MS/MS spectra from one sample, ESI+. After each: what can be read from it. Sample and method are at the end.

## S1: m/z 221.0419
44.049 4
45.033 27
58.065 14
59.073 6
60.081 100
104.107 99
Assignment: Ion formula C6H14KO6+; adduct and structure open. This ion alone may not settle the call. Much of the strong signal is not assigned to this ion. Retention time: 65 s.

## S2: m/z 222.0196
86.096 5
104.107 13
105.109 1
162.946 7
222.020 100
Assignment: Best ion formula, uncertain: C5H13KNO4S+. This ion alone may not settle the call. Retention time: 66 s.

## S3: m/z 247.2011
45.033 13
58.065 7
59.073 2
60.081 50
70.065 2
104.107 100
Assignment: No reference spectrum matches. Formula candidates: C12H27N2O3+ 0.70. If right, neutral C12H26N2O3, [M+H]+. Under C12H27N2O3+: peaks explained: 104.107 C5H14NO+, 60.081 C3H10N+, 58.065 C3H8N+, 45.033 C2H5O+. Retention time: 67 s.

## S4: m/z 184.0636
44.049 19 C2H6N+
45.033 40 C2H5O+
45.057 15
56.050 4 C3H6N+
58.065 44 C3H8N+ dimethyliminium
59.073 9
60.081 100 C3H10N+ protonated trimethylamine
71.073 7
86.097 2
104.107 14 C5H14NO+ choline
Assignment: [M]+ of C5H14NO4S, probably choline sulfate, C[N+](C)(C)CCOS(=O)(=O)[O-]. Class: Organic sulfuric acids and derivatives. Retention time: 72 s.
Candidates for C5H13NO4S [M]+, with the chance of each: choline sulfate, C[N+](C)(C)CCOS(=O)(=O)[O-], p=0.83; not listed, p=0.17

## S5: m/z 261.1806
58.065 32 C3H8N+
59.073 10
70.065 2
84.081 16 C5H10N+
102.056 3
118.087 21 C5H12NO2+
144.102 100 C7H14NO2+
Assignment: Best ion formula, uncertain: C12H25N2O4+. Retention time: 72 s.

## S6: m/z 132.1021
41.038 14 C3H5+ (loss of C3H9NO2)
43.054 53 C3H7+ (loss of C3H7NO2)
44.049 100 C2H6N+ (loss of C4H8O2)
69.070 17 C5H9+ (loss of CH5NO2)
86.097 80 C5H12N+ (loss of CH2O2)
Assignment: Tentatively Isoleucine, CCC(C)C(N)C(=O)O or a related isomer (C6H13NO2, [M+H]+). Class: Carboxylic acids and derivatives. Retention time: 81 s.
Candidates for C6H13NO2 [M+H]+, with the chance of each: Isoleucine, CCC(C)C(N)C(=O)O, p=0.66; Leucine, CC(C)CC(N)C(=O)O, p=0.16; not listed, p=0.18

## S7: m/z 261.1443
68.050 5 C4H6N+
70.064 5 C4H8N+
86.061 7
86.097 46 C5H12N+
95.049 3
113.060 20 C6H9O2+ (piece *C(=O)C=C(C)CCO)
114.055 12 C5H8NO2+
116.071 10 C5H10NO2+ (piece *CCCC(N)C(=O)O)
131.081 100 C5H11N2O2+
132.066 8 C5H10NO3+
132.103 3
144.102 6 C7H14NO2+
148.060 10 C5H10NO4+
149.092 34 C5H13N2O3+ (piece *N(O)CCCC(N)C(=O)O)
158.136 5
162.075 2
261.144 29 precursor
Assignment: [M+H]+ of C11H20N2O5, probably CC(=CC(=O)N(O)CCCC(N)C(=O)O)CCO. Class: Carboxylic acids and derivatives. Retention time: 82 s.
Candidates for C11H20N2O5 [M+H]+, with the chance of each: CC(=CC(=O)N(O)CCCC(N)C(=O)O)CCO, p=0.75; not listed, p=0.25

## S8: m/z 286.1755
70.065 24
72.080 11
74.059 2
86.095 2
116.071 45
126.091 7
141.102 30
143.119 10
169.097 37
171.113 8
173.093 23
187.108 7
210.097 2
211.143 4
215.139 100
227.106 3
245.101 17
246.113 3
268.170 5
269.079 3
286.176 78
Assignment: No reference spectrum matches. Formula candidates: C13H24N3O4+ 0.34. Low-mass fragments fit 169.097 C8H13N2O2+, 141.102 C7H13N2O+, 116.071 C5H10NO2+, 72.080 C4H10N+, 70.065 C4H8N+. Retention time: 87 s.

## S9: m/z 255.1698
41.038 28 C3H5+
42.033 7 C2H4N+
43.054 100 C3H7+
68.049 10 C4H6N+
70.065 22 C4H8N+
73.063 3
80.049 4
81.045 4
82.053 3
84.044 3
93.046 7
94.064 7
95.060 71 C5H7N2+
96.068 10
107.060 7 C6H7N2+
108.070 3
109.076 21 C6H9N2+
116.071 4
119.058 3
121.077 11 C7H9N2+
131.062 4
137.069 3
Assignment: Ion formula C13H23N2O3+; adduct and structure open. This scan alone may not settle the call. Retention time: 90 s.

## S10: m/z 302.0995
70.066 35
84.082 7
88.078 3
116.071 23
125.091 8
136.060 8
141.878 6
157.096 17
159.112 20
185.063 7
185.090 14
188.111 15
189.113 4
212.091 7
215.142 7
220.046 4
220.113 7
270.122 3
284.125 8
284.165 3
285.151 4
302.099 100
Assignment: Ion formula C11H21KNO6+; adduct and structure open. This ion alone may not settle the call. Retention time: 90 s.

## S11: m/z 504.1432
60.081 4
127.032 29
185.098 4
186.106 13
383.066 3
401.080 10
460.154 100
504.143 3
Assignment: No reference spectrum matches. Formula candidates: C23H26N3O8S+ 0.52. If right, neutral C23H25N3O8S, [M+H]+. Under C23H26N3O8S+: fragment formulas: 460.154 C22H26N3O6S+, 401.080 C19H17N2O6S+, 186.106 C8H16N3S+, 185.098 C10H17OS+, 127.032 C5H7N2S+. Neutral losses: CO2 to 460.154. Retention time: 94 s.

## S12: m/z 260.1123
41.038 100 C3H5+
43.018 43 C2H3O+
43.054 9 C3H7+
44.049 68 C2H6N+
45.033 6 C2H5O+
55.054 7 C4H7+
56.049 12 C3H6N+
57.070 12 C4H9+
65.039 11 C5H5+
67.054 78 C5H7+
68.049 8 C4H6N+
69.034 43 C4H5O+
71.050 16
71.068 4
82.053 4
84.044 9 C4H6NO+
86.096 27 C5H12N+
95.048 15 C6H7O+
100.075 4
112.040 19 C5H6NO2+
113.060 7 C6H9O2+
128.070 12 C6H10NO2+
Assignment: Best ion formula, uncertain: C11H18NO6+. Retention time: 101 s.

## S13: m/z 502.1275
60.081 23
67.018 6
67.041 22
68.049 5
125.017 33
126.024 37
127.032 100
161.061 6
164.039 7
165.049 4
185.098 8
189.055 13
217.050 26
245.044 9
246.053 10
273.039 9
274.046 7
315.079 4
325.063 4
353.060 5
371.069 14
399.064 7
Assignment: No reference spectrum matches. No confident formula. Low-mass fragments fit 67.018 C4H3O+, 60.081 C3H10N+. Retention time: 106 s.

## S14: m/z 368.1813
72.081 3
136.076 3
159.113 63 C7H15N2O2+
165.053 4
182.082 33 C9H12NO3+
187.108 100 C8H15N2O3+
221.129 5 C12H17N2O2+
249.123 5 C13H17N2O3+
350.171 4
368.179 17 precursor
Assignment: Tentatively Ser-Val-Tyr, CC(C)C(NC(=O)C(N)CO)C(=O)NC(Cc1ccc(O)cc1)C(=O)O or a related isomer (C17H25N3O6, [M+H]+). Retention time: 109 s.
Candidates for C17H25N3O6 [M+H]+, with the chance of each: Ser-Val-Tyr, CC(C)C(NC(=O)C(N)CO)C(=O)NC(Cc1ccc(O)cc1)C(=O)O, p=0.32; Val-Ser-Tyr, CC(C)C(N)C(=O)NC(CO)C(=O)NC(Cc1ccc(O)cc1)C(=O)O, p=0.09; not listed, p=0.59

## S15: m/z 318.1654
43.018 13 C2H3O+
43.054 7 C3H7+
44.049 100 C2H6N+
46.028 6 CH4NO+
55.054 6 C4H7+
56.049 7 C3H6N+
58.066 7
70.029 18 C3H4NO+
70.066 12 C4H8N+
72.081 61 C4H10N+
74.061 34 C3H8NO+
84.044 10 C4H6NO+
86.097 66 C5H12N+
88.039 29 C3H6NO2+
96.045 13 C5H6NO+
98.024 11 C4H4NO2+
99.055 18 C4H7N2O+
102.054 6 C4H8NO2+
113.071 6 C5H9N2O+
114.055 10 C5H8NO2+
124.039 8 C6H6NO2+
142.051 7
Assignment: C13H24N3O6+; most likely C13H23N3O6 as [M+H]+. No structure assigned. Class: Polypeptides. This scan alone may not settle the call. Retention time: 110 s.
Candidates for C13H23N3O6 [M+H]+, with the chance of each: Asp-Ala-Leu, CC(C)CC(NC(=O)C(C)NC(=O)C(N)CC(=O)O)C(=O)O, p=0.16; Asp-Ala-Ile, CCC(C)C(NC(=O)C(C)NC(=O)C(N)CC(=O)O)C(=O)O, p=0.10; not listed, p=0.74

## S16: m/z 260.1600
41.037 4
44.049 100 C2H6N+
55.019 3
56.049 3
58.065 4
70.028 4 C3H4NO+
84.044 4 C4H6NO+
86.097 67 C5H12N+
89.039 4
100.076 31 C5H10NO+
101.026 3
104.051 7
116.049 9 C8H6N+
126.024 3
129.045 5 C8H5N2+
131.059 20 C8H7N2+
132.046 8
132.101 4 C6H14NO2+
142.050 3
147.083 3
155.048 5
157.063 11
Assignment: C11H22N3O4+; most likely C11H21N3O4 as [M+H]+. No structure assigned. Class: Carboxylic acids and derivatives. Retention time: 113 s.

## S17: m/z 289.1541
77.039 14 C6H5+
79.054 19 C6H7+
103.054 12 C8H7+
105.070 100 C8H9+
Assignment: C16H21N2O3+; most likely C16H20N2O3 as [M+H]+. No structure assigned. Retention time: 114 s.

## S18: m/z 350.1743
44.049 2
55.054 9 C4H7+
56.049 15 C3H6N+
61.011 3
70.065 4
72.080 100 C4H10N+
74.060 41 C3H8NO+
84.044 4
102.056 2
104.052 8 C4H10NS+
111.092 2
128.107 5 C7H14NO+
133.032 5 C5H9O2S+
138.092 3
150.059 5 C5H12NO2S+
Assignment: Tentatively Val-Thr-Met, CSCCC(NC(=O)C(NC(=O)C(N)C(C)C)C(C)O)C(=O)O or a related isomer (C14H27N3O5S, [M+H]+). Class: Polypeptides. Retention time: 119 s.
Candidates for C14H27N3O5S [M+H]+, with the chance of each: Val-Thr-Met, CSCCC(NC(=O)C(NC(=O)C(N)C(C)C)C(C)O)C(=O)O, p=0.38; not listed, p=0.62

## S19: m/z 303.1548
41.038 20 C3H5+
43.018 16 C2H3O+
56.050 3
57.070 11 C4H9+
65.039 3
67.054 28 C5H7+
68.050 10 C4H6N+
69.034 7 C4H5O+
69.069 3
70.065 33 C4H8N+
71.049 10 C4H7O+
74.024 3
85.064 6 C5H9O+
86.060 100 C4H8NO+
95.049 8 C6H7O+
113.071 4 C5H9N2O+
114.055 43 C5H8NO2+
116.071 5 C5H10NO2+
131.082 12 C5H11N2O2+
Assignment: Tentatively CC(=O)NC(CCCN(O)C(=O)C=C(C)CCO)C(=O)O (C13H22N2O6, [M+H]+). Class: Carboxylic acids and derivatives. Retention time: 121 s.
Candidates for C13H22N2O6 [M+H]+, with the chance of each: CC(=O)NC(CCCN(O)C(=O)C=C(C)CCO)C(=O)O, p=0.54; not listed, p=0.46

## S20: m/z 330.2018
70.065 5 C4H8N+
74.060 1
86.096 2 C5H12N+
116.071 3 C5H10NO2+
132.101 4 C6H14NO2+
155.082 1
171.112 10 C8H15N2O2+
199.108 18 C9H15N2O3+
215.137 2
217.119 1
227.138 1
229.154 38 C11H21N2O3+
286.175 2 C13H24N3O4+ (loss of C2H4O)
312.192 4 C15H26N3O4+ (loss of H2O)
330.202 100 precursor
Assignment: Tentatively Thr-Pro-Ile, CCC(C)C(NC(=O)C1CCCN1C(=O)C(N)C(C)O)C(=O)O or a related isomer (C15H27N3O5, [M+H]+). Retention time: 123 s.
Candidates for C15H27N3O5 [M+H]+, with the chance of each: Thr-Pro-Ile, CCC(C)C(NC(=O)C1CCCN1C(=O)C(N)C(C)O)C(=O)O, p=0.42; Thr-Pro-Leu, CC(C)CC(NC(=O)C1CCCN1C(=O)C(N)C(C)O)C(=O)O, p=0.17; not listed, p=0.41

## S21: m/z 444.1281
70.066 17 C4H8N+
110.060 18 C6H8NO+
134.060 35 C8H8NO+
136.076 29 C8H10NO+
152.070 20 C8H10NO2+
170.081 50 C8H12NO3+
173.058 20
175.118 15
191.071 26
201.054 25 C12H9O3+
278.102 15 C14H16NO5+
310.109 21
324.122 17 C19H18NO4+
342.131 18
360.141 35
370.127 26
380.111 30 C18H20O9+•
388.138 29 C20H22NO7+ (loss of C2O2)
398.123 44 C21H20NO7+ (loss of CH2O2)
416.134 100 C21H22NO8+ (loss of CO)
426.117 20
444.129 24 precursor
Assignment: Best ion formula, uncertain: C22H22NO9+. Retention time: 128 s.

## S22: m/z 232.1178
41.038 4 C3H5+
43.018 19 C2H3O+
45.033 3
55.053 3
56.049 24 C3H6N+
57.033 5 C3H5O+
57.070 20 C4H9+
67.054 27 C5H7+
71.048 25 C4H7O+
82.066 5 C5H8N+
84.044 4
85.064 32 C5H9O+
87.043 29 C4H7O2+
95.049 35 C6H7O+
102.055 87 C4H8NO2+
113.060 100 C6H9O2+
120.065 12 C4H10NO3+
128.069 13
146.057 2
159.092 2
172.041 4
196.096 4
Assignment: C10H18NO5+; most likely C10H17NO5 as [M+H]+. No structure assigned. Retention time: 132 s.
Candidates for C10H17NO5 [M+H]+, with the chance of each: CC(=CC(=O)N(O)CCCC(=O)O)CCO (in silico), p=0.18; not listed, p=0.82

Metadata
Sample origin: Penicillium atrosanguineum
Instrument: 6545 Q-TOF LC/MS
Preparation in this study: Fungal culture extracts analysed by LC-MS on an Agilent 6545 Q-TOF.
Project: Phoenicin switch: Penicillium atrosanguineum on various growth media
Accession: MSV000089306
